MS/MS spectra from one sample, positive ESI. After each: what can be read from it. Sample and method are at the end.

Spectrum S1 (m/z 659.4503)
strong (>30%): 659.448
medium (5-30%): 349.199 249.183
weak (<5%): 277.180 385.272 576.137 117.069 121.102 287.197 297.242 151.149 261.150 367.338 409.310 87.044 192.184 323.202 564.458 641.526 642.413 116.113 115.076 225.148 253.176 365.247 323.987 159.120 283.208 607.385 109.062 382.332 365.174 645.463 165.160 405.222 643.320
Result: Fragments with one fitting formula: 151.149 C11H19+, 121.102 C9H13+, 87.044 C4H7O2+. Eluted at 559 s.

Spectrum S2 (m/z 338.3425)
strong (>30%): 57.070 [C4H9+] 69.034 [C4H5O+]
medium (5-30%): 55.054 [C4H7+] 70.064 55.019 196.080 91.054 [C7H7+] 242.149 183.111 197.133 104.048 219.089 128.062 72.080 [C4H10N+] 143.073 199.065 237.113 198.100
weak (<5%): 250.056 267.154 236.953 188.138 79.056 95.086
Result: Tentative composition C22H44NO+. Eluted at 566 s.

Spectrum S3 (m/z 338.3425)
strong (>30%): 86.096 [C5H12N+] 57.070 [C4H9+]
medium (5-30%): 67.053 [C5H7+] 338.340 [C22H44NO+ (precursor)] 70.065 [C4H8N+] 85.101 [C6H13+] 87.045 97.064 [C6H9O+] 71.086 [C5H11+] 68.024 201.135 55.055 [C4H7+] 112.074 111.092 104.048 161.094 87.101 173.099 84.079 167.086 207.097 225.125 296.208
weak (<5%): 130.077 158.096 282.197 160.082 214.127 200.150
Result: Tentative composition C22H44NO+. Eluted at 565 s.

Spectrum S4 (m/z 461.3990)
strong (>30%): 177.090 [C11H13O2+] 429.370 [C29H49O2+ loss of CH4O]
medium (5-30%): 57.070 [C4H9+] 137.095 83.086 [C6H11+] 71.086 [C5H11+] 430.379 [C29H50O2+•] 359.295 [C24H39O2+ loss of C6H14O] 85.101 [C6H13+] 401.377 [C28H49O+ loss of C2H4O2] 289.216 [C19H29O2+ loss of C11H24O] 95.085 [C7H11+] 461.397 [C30H53O3+ (precursor)] 161.133 [C12H17+] 97.100 [C7H13+] 385.345 [C27H45O+ loss of C3H8O2] 135.117 [C10H15+] 247.169 [C16H23O2+] 221.155 165.091 [C10H13O2+] 178.093 431.375 191.144 [C13H19O+] 233.153 [C15H21O2+] 67.052 137.059 [C8H9O2+] 109.102 [C8H13+] 111.116 [C8H15+] 85.064 [C5H9O+] 131.083 317.283 [C22H37O+ loss of C8H16O2] 81.071 411.363 [C29H47O+ loss of CH6O2] 419.349 191.105 110.105
Result: Ion C30H53O3+, likely [M+H]+ of C30H52O3; structure open. Eluted at 560 s.
Structure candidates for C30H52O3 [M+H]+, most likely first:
CCCC1=C(CCC(C)(O)CCCC(C)CCCC(C)CCCC(C)C)C(=O)C(C)=CC1=O (0.06)
COC(C)(CCCC(C)CCCC(C)CCCC(C)C)CCC1=C(C)C(=O)C(C)=C(C)C1=O (0.05)
none of these (0.89)

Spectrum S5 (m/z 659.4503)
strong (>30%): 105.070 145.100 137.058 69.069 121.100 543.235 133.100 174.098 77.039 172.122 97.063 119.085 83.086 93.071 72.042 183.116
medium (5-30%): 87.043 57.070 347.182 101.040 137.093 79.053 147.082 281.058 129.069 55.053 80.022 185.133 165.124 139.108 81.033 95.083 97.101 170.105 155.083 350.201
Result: Tentative composition C39H63O8+. Eluted at 559 s.

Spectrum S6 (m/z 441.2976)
strong (>30%): 57.070 [C4H9+] 73.046 119.085 [C9H11+] 77.038 [C6H5+] 135.115 87.044 [C4H7O2+] 69.070 [C5H9+]
medium (5-30%): 91.054 [C7H7+] 163.108 [C9H16NaO+] 124.120 107.086 [C8H11+] 175.015 72.044 211.145 71.084 187.149 147.063 268.131 67.053 [C5H7+] 109.101 [C8H13+] 137.132 [C10H17+] 136.117 331.060 85.010 314.246 367.808 72.089 299.168 339.268 [C24H35O+ loss of C2H7NaO3] 105.071 132.094 79.054 [C6H7+] 171.098 189.088 [C10H14NaO2+] 382.182 96.088
Result: Tentative composition C26H42NaO4+. Eluted at 566 s.

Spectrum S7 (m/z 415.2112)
strong (>30%): 119.085 [C9H11+] 57.069 [C4H9+] 91.054 [C7H7+] 149.024 [C8H5O3+]
medium (5-30%): 71.085 [C5H11+] 93.033 [C6H5O+] 103.053 [C8H7+] 120.088 117.069 [C9H9+] 81.070 [C6H9+] 105.069 [C8H9+] 69.071 [C5H9+] 65.038 [C5H5+] 95.085 [C7H11+] 79.054 [C6H7+] 77.039 [C6H5+] 122.095 121.028 [C7H5O2+] 133.063 55.054 [C4H7+] 98.061 129.069 [C10H9+]
weak (<5%): 109.101 115.054 121.091 106.078 240.137 132.087 93.071 53.039 59.049 174.050 173.095 64.028
Result: The ion is C24H31O6+. A better scan would help confirm this. Eluted at 562 s.

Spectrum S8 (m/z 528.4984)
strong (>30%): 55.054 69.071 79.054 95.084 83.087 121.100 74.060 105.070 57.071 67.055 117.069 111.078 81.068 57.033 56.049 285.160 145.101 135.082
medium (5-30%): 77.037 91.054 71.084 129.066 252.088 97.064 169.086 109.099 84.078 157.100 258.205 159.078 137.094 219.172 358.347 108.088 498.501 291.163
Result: Tentative composition C32H66NO4+. A better scan would help confirm this. Eluted at 560 s.

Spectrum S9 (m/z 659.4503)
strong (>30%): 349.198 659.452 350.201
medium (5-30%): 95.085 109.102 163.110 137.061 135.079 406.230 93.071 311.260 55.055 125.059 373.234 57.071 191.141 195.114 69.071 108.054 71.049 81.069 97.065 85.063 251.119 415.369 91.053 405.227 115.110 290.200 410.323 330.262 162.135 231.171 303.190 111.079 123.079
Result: Fragments with one fitting formula: 109.102 C8H13+, 97.065 C6H9O+, 95.085 C7H11+, 91.053 C7H7+, 55.055 C4H7+. Eluted at 558 s.

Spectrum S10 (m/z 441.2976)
strong (>30%): 57.069 [C4H9+] 69.070 [C5H9+] 55.055 [C4H7+] 81.069 [C6H9+]
medium (5-30%): 91.054 [C7H7+] 70.074 184.075 157.101 [C12H13+] 119.084 83.085 [C6H11+] 95.085 [C7H11+] 121.065 [C8H9O+] 147.066 188.106 93.068 142.074 132.090 212.068 281.127 105.071 [C8H9+] 270.104 67.055 [C5H7+] 221.078 [C10H14NaO4+] 97.063 [C4H10NaO+] 227.132 109.100 [C8H13+]
weak (<5%): 203.086 112.084
Result: Tentative composition C26H42NaO4+. Eluted at 567 s.

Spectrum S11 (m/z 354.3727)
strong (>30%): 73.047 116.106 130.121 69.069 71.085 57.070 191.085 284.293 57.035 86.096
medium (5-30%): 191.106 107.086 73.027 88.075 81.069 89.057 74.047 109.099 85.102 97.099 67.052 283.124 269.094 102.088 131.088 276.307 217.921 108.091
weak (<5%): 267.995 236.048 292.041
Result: Ion C23H48NO+, likely [M+H]+ of C23H47NO; structure open. Eluted at 565 s.

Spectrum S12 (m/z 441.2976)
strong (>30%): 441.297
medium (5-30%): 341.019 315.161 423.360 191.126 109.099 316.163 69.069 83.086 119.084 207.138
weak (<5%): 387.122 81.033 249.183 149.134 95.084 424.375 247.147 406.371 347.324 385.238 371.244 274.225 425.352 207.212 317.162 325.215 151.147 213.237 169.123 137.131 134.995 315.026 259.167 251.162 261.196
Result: Tentative composition C26H42NaO4+. A better scan would help confirm this. Eluted at 566 s.

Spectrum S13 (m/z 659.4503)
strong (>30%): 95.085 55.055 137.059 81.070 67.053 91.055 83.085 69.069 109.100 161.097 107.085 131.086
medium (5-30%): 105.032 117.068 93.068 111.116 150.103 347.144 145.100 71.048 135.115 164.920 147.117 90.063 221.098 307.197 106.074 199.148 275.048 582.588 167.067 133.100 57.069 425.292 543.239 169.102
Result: Fragments with one fitting formula: 169.102 C13H13+, 147.117 C11H15+, 131.086 C10H11+, 111.116 C8H15+, 109.100 C8H13+, 107.085 C8H11+, 91.055 C7H7+, 83.085 C6H11+, 81.070 C6H9+, 57.069 C4H9+, 55.055 C4H7+. Commonly read as 91.055 (benzyl or tropylium), though other structures fit. Eluted at 558 s.

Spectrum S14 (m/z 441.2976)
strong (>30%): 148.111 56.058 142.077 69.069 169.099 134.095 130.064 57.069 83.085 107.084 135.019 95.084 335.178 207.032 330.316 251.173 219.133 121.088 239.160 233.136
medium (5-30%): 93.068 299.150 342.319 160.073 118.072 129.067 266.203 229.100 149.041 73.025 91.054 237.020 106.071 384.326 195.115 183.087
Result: Tentative composition C26H42NaO4+. A better scan would help confirm this. Eluted at 566 s.

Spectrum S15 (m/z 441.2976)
strong (>30%): 57.070 [C4H9+]
medium (5-30%): 203.144 [C14H19O+] 134.087 74.058 147.080 [C10H11O+] 95.085 [C7H11+] 147.066 [C6H11O4+] 81.068 104.048 123.079 [C6H12NaO+] 79.053 55.053 [C4H7+] 249.092 71.084 69.070 [C5H9+] 288.264 151.111 [C10H15O+] 111.115 107.087 59.051 373.193 129.068 231.210 [C17H27+] 190.092 82.063 412.291 133.100 [C10H13+] 365.979 55.016 [CH4NaO+] 199.037 [C10H8NaO3+] 256.265 77.036
weak (<5%): 222.127 83.088 93.071 73.048
Result: The ion is C26H42NaO4+. Class: Benzene and substituted derivatives. A better scan would help confirm this. Eluted at 567 s.
Structure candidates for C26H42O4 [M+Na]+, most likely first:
Diisononyl phthalate, CC(C)CCCCCCOC(=O)c1ccccc1C(=O)OCCCCCCC(C)C (0.30)
bis(2-methyloctyl) benzene-1,2-dicarboxylate, CCCCCCC(C)COC(=O)c1ccccc1C(=O)OCC(C)CCCCCC (0.05)
Bis(3,5,5-trimethylhexyl) phthalate, CC(CCOC(=O)c1ccccc1C(=O)OCCC(C)CC(C)(C)C)CC(C)(C)C (0.04)
bis(2,5-dimethylheptyl) benzene-1,2-dicarboxylate, CCC(C)CCC(C)COC(=O)c1ccccc1C(=O)OCC(C)CCC(C)CC (0.04)
CCC(C)CCCCCOC(=O)c1ccccc1C(=O)OCC(C)CCC(C)CC (0.04)
none of these (0.53)

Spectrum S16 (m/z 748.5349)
strong (>30%): 748.533 [C41H75NNaO9+ (precursor)]
medium (5-30%): 59.049 [C3H7O+] 89.058 71.086 [C5H11+] 81.069 [C6H9+] 55.056 156.038 334.270 [C19H37NNaO2+] 72.089 69.044 299.239 58.038 113.132 [C8H17+] 57.033 [C3H5O+] 57.070 [C4H9+] 99.040 81.033 [C5H5O+] 74.058 311.203 224.162 [C11H23NNaO2+] 409.205 492.235 96.080 [C6H10N+] 277.139 492.400 [C28H55NNaO4+] 207.996 191.144 [C13H19O+] 109.099 367.262 461.398 635.394 285.116 721.495 112.011 636.399 447.272 [C24H40NaO6+]
Result: A weak lead: HexCer 35:3;O3, C41H75NO9, [M+Na]+. A better scan would help confirm this. Eluted at 558 s.

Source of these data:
Sample origin: Tunicata
Acquired on: 6545 Q-TOF LC/MS
Preparation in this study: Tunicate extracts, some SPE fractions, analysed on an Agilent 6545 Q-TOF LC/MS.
Sample metadata: material: tunicate; method: Agilent 6545 Q-TOF LC/MS
Data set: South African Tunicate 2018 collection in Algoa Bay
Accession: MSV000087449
